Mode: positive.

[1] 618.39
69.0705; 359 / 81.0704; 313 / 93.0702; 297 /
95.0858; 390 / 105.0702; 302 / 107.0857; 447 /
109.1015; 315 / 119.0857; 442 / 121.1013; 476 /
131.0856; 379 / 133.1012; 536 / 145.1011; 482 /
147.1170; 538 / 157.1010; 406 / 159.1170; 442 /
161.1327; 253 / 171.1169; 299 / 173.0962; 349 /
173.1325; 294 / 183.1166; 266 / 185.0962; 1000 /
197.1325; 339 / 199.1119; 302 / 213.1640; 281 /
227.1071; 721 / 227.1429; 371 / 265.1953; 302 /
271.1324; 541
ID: Best ion formula, uncertain: C39H53O6+. The selected precursor is its M+1 isotope peak. Retention 381 s.

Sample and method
Source: Euphorbiaceae
Instrument: Q-Exactive Plus
Preparation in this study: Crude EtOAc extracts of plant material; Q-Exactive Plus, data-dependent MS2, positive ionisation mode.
Material: plant crude extract
Extract: ethyl acetate
Setting: New Caledonia
Method: Q-Exactive Plus, ddMS2, positive mode
Dataset: New Caledonian Euphorbiaceae part1
Tags: euphorbiaceae, new-caledonia
